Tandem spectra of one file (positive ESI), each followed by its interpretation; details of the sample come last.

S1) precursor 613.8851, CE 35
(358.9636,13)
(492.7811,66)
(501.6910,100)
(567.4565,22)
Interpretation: Likely inorganic or metal-containing ion. Confidence 0.65. The spectrum may be mixed. Retention time: 8.6 min.

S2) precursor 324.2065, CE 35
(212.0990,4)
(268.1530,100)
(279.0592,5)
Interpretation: Ion formula probably C20H26N3O+. A better scan would help confirm this. Much of the strong signal is not assigned to this ion. Retention time: 8.9 min.

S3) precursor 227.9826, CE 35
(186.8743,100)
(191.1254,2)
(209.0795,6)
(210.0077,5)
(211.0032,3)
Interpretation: Likely inorganic or metal-containing ion. Confidence 0.80. Retention time: 9.5 min.

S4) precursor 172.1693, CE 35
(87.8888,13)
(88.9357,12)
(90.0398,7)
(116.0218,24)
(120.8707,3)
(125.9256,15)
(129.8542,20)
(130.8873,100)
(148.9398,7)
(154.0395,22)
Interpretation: Ion formula probably C10H22NO+. A better scan would help confirm this. Much of the strong signal is not assigned to this ion. Retention time: 8.5 min.

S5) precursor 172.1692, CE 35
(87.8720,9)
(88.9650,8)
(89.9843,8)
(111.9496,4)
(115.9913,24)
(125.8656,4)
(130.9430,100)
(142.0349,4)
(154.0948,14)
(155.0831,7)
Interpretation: Ion formula probably C10H22NO+. Much of the strong signal is not assigned to this ion. Retention time: 8.9 min.

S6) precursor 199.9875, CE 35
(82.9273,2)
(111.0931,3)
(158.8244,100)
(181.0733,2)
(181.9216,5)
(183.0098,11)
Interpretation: Likely inorganic or metal-containing ion. A better scan would help confirm this. Confidence 0.78. Retention time: 8.5 min.

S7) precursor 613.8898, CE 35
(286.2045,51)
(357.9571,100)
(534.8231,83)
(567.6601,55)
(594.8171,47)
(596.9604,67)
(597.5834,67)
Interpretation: Likely inorganic or metal-containing ion. Confidence 0.65. The spectrum may be mixed. Retention time: 9.2 min.

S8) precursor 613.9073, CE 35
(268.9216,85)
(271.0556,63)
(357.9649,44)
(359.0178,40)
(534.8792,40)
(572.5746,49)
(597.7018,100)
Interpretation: Likely inorganic or metal-containing ion. Confidence 0.65. The spectrum may be mixed. Retention time: 9.5 min.

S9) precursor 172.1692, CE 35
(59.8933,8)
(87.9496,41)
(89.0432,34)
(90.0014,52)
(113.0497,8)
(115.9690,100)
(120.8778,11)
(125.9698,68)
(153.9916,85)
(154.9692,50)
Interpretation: Ion formula probably C10H22NO+. A better scan would help confirm this. Much of the strong signal is not assigned to this ion. Retention time: 8.9 min.

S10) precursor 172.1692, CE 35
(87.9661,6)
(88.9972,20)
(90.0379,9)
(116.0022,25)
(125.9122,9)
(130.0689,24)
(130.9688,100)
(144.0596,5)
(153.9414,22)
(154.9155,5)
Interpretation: Ion formula probably C10H22NO+. Much of the strong signal is not assigned to this ion. Retention time: 8.5 min.

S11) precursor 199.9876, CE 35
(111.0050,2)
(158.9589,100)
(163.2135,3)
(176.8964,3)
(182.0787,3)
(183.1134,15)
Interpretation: Likely inorganic or metal-containing ion. A better scan would help confirm this. Confidence 0.78. Retention time: 9.3 min.

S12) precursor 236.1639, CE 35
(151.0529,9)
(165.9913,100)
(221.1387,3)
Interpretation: Ion formula probably C14H22NO2+. A better scan would help confirm this. Much of the strong signal is not assigned to this ion. Retention time: 8.7 min.

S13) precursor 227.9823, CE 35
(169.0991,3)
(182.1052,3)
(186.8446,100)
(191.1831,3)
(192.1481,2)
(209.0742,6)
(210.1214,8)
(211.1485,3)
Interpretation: Likely inorganic or metal-containing ion. A better scan would help confirm this. Confidence 0.78. Retention time: 8.7 min.

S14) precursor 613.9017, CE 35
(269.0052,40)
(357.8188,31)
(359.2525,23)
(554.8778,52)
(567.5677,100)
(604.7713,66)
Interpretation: Likely inorganic or metal-containing ion. Confidence 0.65. The spectrum may be mixed. Retention time: 8.7 min.

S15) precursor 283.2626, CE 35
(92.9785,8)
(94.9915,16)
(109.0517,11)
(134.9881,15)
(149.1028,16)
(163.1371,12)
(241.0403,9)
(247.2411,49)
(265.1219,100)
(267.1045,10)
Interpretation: Ion formula probably C18H35O2+. Much of the strong signal is not assigned to this ion. Retention time: 8.7 min.

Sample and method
Mass spectrometer: LTQ-FT (Thermo Fisher Scientific)
Sample: a blank or control run
Title: LC-MS analysis of parsley
